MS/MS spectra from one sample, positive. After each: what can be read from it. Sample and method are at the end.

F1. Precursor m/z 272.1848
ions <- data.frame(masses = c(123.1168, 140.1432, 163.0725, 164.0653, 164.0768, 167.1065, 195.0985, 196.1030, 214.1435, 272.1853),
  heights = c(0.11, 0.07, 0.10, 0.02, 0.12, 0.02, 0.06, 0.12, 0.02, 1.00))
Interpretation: Best ion formula, uncertain: C14H26NO4+. This ion alone may not settle the call. Elutes at 4.1 min.

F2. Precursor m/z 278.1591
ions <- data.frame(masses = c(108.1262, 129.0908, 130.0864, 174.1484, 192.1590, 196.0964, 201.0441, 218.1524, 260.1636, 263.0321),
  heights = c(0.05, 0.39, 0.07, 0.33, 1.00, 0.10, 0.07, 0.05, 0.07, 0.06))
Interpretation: Candidate ion formulas, none certain: C12H24NO6+ (score 0.59, explains 73%). If C12H24NO6+: main product ions: 196.0964 C10H14NO3+, 192.1590 C9H22NO3+, 174.1484 C9H20NO2+, 130.0864 C6H12NO2+, 129.0908 C7H13O2+. Precursor loses C3H2O3 to 192.1590. Elutes at 4.1 min.

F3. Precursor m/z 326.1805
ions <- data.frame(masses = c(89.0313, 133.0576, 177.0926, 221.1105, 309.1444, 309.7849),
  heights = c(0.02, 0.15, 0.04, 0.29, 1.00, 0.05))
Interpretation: Ion formula C13H28NO8+; adduct and structure open. This scan alone may not settle the call. Elutes at 4.1 min.

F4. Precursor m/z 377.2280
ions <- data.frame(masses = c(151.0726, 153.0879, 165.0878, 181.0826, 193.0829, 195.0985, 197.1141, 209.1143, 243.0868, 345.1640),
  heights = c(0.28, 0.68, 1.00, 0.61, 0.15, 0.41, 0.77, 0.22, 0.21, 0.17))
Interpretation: Candidate ion formulas, none certain: C17H33N2O7+ (score 0.20, explains 84%). Elutes at 4.2 min.

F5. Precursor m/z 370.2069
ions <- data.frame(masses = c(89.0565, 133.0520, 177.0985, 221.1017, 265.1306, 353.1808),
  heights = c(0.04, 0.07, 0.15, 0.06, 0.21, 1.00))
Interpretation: Candidate ion formulas, none certain: C15H32NO9+ (score 0.64, explains 77%). If right, neutral C15H28O9, [M+NH4]+. If C15H32NO9+: peaks explained: 353.1808 C15H29O9+, 221.1017 C9H17O6+. Precursor loses NH3 to 353.1808. Elutes at 4.3 min.

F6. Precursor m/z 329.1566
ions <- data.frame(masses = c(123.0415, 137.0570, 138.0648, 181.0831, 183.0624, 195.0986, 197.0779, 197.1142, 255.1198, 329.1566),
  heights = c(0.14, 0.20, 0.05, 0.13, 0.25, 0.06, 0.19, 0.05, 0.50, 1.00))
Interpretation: Candidate ion formulas, none certain: C14H26NaO7+ (score 0.12, explains 100%). Precursor loses C5H8O4 to 197.1142. Elutes at 4.4 min.

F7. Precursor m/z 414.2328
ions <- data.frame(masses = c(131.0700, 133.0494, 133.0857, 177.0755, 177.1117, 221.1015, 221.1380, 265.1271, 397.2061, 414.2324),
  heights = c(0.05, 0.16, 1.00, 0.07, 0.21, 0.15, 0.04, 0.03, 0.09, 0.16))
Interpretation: Candidate ion formulas, none certain: C17H36NO10+ (score 0.59, explains 95%); C21H36NO5S+ (score 0.20, explains 100%). If right, neutral C17H32O10, [M+NH4]+. If C17H36NO10+: fragments: 397.2061 C17H33O10+, 221.1015 C9H17O6+, 177.1117 C8H17O4+, 177.0755 C7H13O5+, 133.0857 C6H13O3+, 133.0494 C5H9O4+, 131.0700 C6H11O3+. Elutes at 4.5 min.

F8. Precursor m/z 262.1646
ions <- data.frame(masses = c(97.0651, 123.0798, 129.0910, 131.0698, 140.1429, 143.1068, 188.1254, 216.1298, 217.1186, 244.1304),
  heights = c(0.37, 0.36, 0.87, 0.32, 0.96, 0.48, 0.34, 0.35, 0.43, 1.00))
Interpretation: Candidate ion formulas, none certain: C12H24NO5+ (score 0.22, explains 55%). Low-mass fragments fit 140.1429 C9H18N+. Elutes at 4.5 min.

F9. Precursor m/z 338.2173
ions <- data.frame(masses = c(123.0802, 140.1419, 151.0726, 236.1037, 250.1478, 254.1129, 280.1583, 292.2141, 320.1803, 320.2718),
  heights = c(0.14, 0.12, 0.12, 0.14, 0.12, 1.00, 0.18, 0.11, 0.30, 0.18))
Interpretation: Candidate ion formulas, none certain: C15H32NO7+ (score 0.08, explains 29%). Precursor loses CH2O2 to 292.2141. Low-mass fragments fit 140.1419 C9H18N+. Elutes at 4.6 min.

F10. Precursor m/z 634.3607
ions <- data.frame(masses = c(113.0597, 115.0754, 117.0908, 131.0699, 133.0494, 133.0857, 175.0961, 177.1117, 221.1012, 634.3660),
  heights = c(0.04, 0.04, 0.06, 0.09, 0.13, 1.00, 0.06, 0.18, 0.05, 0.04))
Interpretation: Likely formula C27H52O15 ([M+NH4]+, ion C27H56NO15+). Elutes at 4.7 min.
Peak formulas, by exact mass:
  m/z 115.0754 C6H11O2+
  m/z 117.0908 C6H13O2+
  m/z 131.0699 C6H11O3+
  m/z 133.0494 C5H9O4+
  m/z 133.0857 C6H13O3+
  m/z 175.0961 C8H15O4+
  m/z 177.1117 C8H17O4+
  m/z 221.1012 C9H17O6+
  m/z 634.3660 C27H56NO15+ precursor
Chance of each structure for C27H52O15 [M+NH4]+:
  C=COCCOCCOCCOCCOCCOCCOCCOCCOCCOCCOCCOCCOC(=O)O (in silico), p=9%
  CC(=O)OCCOCCOCCOCCOCCOCCOCCOCCOCCOCCOCCOCCC(=O)O, p=3%
  C=COC(=O)OCCOCCOCCOCCOCCOCCOCCOCCOCCOCCOCCOCCO (in silico), p=3%
  other, p=85%

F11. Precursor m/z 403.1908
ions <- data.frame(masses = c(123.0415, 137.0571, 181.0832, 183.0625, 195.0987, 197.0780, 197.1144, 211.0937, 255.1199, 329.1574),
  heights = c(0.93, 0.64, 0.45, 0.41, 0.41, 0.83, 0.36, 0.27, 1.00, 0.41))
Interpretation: Likely formula C17H32O9 ([M+Na]+, ion C17H32NaO9+). Elutes at 4.8 min.
Peak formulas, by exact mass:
  m/z 123.0415 C5H8NaO2+
  m/z 137.0571 C6H10NaO2+
  m/z 181.0832 C8H14NaO3+
  m/z 183.0625 C7H12NaO4+
  m/z 195.0987 C9H16NaO3+
  m/z 197.0780 C8H14NaO4+
  m/z 197.1144 C9H18NaO3+
  m/z 211.0937 C9H16NaO4+
  m/z 255.1199 C11H20NaO5+

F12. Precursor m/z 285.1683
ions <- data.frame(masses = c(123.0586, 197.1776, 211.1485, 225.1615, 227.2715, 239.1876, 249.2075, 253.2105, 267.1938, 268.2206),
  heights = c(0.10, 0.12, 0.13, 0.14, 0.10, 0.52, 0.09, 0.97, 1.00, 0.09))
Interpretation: Best ion formula, uncertain: C15H25O5+. This scan alone may not settle the call. Much of the strong signal is not assigned to this ion. Elutes at 4.8 min.

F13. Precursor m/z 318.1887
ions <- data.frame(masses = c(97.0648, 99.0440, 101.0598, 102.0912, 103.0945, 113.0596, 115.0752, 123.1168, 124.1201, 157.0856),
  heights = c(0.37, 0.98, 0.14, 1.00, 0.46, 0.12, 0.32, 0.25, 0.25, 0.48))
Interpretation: Best ion formula, uncertain: C15H28NO6+. Elutes at 4.8 min.
Peak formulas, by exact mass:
  m/z 97.0648 C6H9O+
  m/z 99.0440 C5H7O2+
  m/z 101.0598 C5H9O2+
  m/z 113.0596 C6H9O2+
  m/z 115.0752 C6H11O2+
  m/z 123.1168 C9H15+
  m/z 157.0856 C8H13O3+

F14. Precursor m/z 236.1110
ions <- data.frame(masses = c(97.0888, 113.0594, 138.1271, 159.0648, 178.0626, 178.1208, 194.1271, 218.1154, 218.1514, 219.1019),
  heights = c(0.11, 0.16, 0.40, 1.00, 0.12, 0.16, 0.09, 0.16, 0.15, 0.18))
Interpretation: Candidate ion formulas, none certain: C9H18NO6+ (score 0.14, explains 34%). Elutes at 4.8 min.

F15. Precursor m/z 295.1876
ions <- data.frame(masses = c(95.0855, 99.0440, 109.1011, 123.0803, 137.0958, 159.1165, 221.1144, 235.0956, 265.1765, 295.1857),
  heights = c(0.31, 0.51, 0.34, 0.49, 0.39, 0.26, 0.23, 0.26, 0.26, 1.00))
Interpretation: Candidate ion formulas, none certain: C12H27N2O6+ (score 0.31, explains 95%). Precursor loses CH2O to 265.1765. Elutes at 4.9 min.

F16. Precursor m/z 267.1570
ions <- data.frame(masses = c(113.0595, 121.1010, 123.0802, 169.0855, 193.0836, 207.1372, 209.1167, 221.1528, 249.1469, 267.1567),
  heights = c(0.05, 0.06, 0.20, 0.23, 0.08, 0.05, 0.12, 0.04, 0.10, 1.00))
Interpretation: Likely formula C15H22O4 ([M+H]+, ion C15H23O4+). Elutes at 4.9 min.
Peak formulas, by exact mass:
  m/z 113.0595 C6H9O2+
  m/z 121.1010 C9H13+
  m/z 123.0802 C8H11O+
  m/z 169.0855 C9H13O3+
  m/z 207.1372 C13H19O2+
  m/z 209.1167 C12H17O3+
  m/z 221.1528 C14H21O2+
  m/z 249.1469 C15H21O3+
  m/z 267.1567 C15H23O4+ precursor

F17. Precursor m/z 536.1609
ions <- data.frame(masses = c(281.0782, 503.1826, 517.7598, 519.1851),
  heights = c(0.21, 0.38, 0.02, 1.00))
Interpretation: Reads as siloxane background ion. This scan alone may not settle the call. Elutes at 4.9 min.

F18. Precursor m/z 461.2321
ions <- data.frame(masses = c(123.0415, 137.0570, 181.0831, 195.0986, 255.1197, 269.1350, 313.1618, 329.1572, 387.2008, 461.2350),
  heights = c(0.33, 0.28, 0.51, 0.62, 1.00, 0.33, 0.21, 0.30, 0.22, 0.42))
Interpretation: No annotation. Elutes at 4.9 min.

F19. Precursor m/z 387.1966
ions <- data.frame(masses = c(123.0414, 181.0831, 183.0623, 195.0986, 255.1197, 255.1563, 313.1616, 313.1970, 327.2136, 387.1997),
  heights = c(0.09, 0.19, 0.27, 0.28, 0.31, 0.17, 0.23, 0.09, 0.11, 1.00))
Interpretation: Likely formula C17H32O8 ([M+Na]+, ion C17H32NaO8+). Elutes at 5.0 min.
Peak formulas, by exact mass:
  m/z 123.0414 C5H8NaO2+
  m/z 181.0831 C8H14NaO3+
  m/z 183.0623 C7H12NaO4+
  m/z 195.0986 C9H16NaO3+
  m/z 255.1197 C11H20NaO5+
  m/z 255.1563 C12H24NaO4+
  m/z 313.1970 C15H30NaO5+
  m/z 387.1997 C17H32NaO8+ precursor

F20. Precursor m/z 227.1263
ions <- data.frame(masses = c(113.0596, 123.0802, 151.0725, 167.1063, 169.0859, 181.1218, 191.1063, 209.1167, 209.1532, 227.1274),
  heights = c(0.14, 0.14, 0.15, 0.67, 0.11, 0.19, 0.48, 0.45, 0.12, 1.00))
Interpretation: Likely formula C12H18O4 ([M+H]+, ion C12H19O4+). Elutes at 5.0 min.
Peak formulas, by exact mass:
  m/z 113.0596 C6H9O2+
  m/z 123.0802 C8H11O+
  m/z 167.1063 C10H15O2+
  m/z 169.0859 C9H13O3+
  m/z 181.1218 C11H17O2+
  m/z 191.1063 C12H15O2+
  m/z 209.1167 C12H17O3+
  m/z 227.1274 C12H19O4+ precursor

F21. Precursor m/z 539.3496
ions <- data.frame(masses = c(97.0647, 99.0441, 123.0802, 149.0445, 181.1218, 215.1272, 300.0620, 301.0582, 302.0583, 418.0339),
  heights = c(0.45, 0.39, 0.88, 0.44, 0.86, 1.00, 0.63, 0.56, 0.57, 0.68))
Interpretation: No annotation. Elutes at 5.0 min.

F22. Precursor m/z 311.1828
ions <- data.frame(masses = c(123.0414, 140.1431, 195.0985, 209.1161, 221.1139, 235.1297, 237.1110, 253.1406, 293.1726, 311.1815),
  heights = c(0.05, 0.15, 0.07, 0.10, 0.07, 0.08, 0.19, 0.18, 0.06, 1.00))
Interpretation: Precursor loses H2O to 293.1726. Low-mass fragments fit 140.1431 C9H18N+. Elutes at 5.0 min.

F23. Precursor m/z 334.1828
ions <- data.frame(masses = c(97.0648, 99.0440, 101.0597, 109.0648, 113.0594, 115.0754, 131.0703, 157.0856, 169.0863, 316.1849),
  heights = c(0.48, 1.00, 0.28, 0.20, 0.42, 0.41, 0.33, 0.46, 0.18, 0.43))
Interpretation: Best ion formula, uncertain: C15H28NO7+. The call may need more than this one scan. Elutes at 5.1 min.
Peak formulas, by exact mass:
  m/z 97.0648 C6H9O+
  m/z 99.0440 C5H7O2+
  m/z 101.0597 C5H9O2+
  m/z 109.0648 C7H9O+
  m/z 113.0594 C6H9O2+
  m/z 115.0754 C6H11O2+
  m/z 131.0703 C6H11O3+
  m/z 157.0856 C8H13O3+
  m/z 169.0863 C9H13O3+

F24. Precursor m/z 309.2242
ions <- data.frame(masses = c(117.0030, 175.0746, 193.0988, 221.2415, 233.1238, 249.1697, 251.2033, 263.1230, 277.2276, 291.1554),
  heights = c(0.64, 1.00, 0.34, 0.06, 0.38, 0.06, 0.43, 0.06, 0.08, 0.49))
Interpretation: Best ion formula, uncertain: C15H33O6+. This scan alone may not settle the call. Much of the strong signal is not assigned to this ion. Elutes at 5.1 min.

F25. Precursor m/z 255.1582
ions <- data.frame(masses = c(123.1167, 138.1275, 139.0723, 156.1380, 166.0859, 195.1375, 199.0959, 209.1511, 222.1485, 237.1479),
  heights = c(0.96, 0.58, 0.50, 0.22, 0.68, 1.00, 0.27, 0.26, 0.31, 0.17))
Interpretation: Best ion formula, uncertain: C14H23O4+. Elutes at 5.1 min.
Peak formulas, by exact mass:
  m/z 123.1167 C9H15+
  m/z 195.1375 C12H19O2+
  m/z 199.0959 C10H15O4+
  m/z 237.1479 C14H21O3+

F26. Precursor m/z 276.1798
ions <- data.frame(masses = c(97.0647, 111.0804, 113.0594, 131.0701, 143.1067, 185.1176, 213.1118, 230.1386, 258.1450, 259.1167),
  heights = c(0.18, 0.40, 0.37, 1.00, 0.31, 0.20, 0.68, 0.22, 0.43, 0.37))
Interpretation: Candidate ion formulas, none certain: C13H26NO5+ (score 0.42, explains 71%). Precursor loses C2H6O to 230.1386, C3H9NO2 to 185.1176. Elutes at 5.2 min.

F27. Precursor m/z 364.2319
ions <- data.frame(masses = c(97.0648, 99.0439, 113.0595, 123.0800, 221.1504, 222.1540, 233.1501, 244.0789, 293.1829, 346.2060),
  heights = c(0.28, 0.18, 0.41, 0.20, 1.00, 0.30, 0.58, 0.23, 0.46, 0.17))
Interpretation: No annotation. Elutes at 5.2 min.

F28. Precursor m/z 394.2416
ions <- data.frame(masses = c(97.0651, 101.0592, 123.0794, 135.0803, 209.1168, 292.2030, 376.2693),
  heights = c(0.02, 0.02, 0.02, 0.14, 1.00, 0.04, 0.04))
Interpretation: Best ion formula, uncertain: C18H36NO8+. This ion alone may not settle the call. Elutes at 5.3 min.
Peak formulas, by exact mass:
  m/z 135.0803 C9H11O+
  m/z 209.1168 C12H17O3+

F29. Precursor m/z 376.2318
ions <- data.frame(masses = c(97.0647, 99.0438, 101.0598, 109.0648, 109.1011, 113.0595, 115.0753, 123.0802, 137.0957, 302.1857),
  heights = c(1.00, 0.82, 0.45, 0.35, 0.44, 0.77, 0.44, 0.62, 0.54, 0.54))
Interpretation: Ion formula C18H34NO7+; adduct and structure open. This scan alone may not settle the call. Elutes at 5.4 min.
Peak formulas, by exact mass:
  m/z 97.0647 C6H9O+
  m/z 99.0438 C5H7O2+
  m/z 101.0598 C5H9O2+
  m/z 109.0648 C7H9O+
  m/z 109.1011 C8H13+
  m/z 113.0595 C6H9O2+
  m/z 115.0753 C6H11O2+
  m/z 123.0802 C8H11O+
  m/z 137.0957 C9H13O+

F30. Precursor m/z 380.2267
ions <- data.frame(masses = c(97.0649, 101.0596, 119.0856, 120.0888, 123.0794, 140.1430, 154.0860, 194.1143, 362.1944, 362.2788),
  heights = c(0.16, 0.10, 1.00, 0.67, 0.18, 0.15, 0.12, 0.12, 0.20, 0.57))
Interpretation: Low-mass fragments fit 140.1430 C9H18N+, 119.0856 C9H11+. Elutes at 5.4 min.

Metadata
Species: Homo sapiens
MS platform: LTQ Orbitrap Velos
Time: 24 h
Method: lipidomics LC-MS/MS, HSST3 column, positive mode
Material: primary lung fibroblasts
Treatment: mock infection (control)
Title: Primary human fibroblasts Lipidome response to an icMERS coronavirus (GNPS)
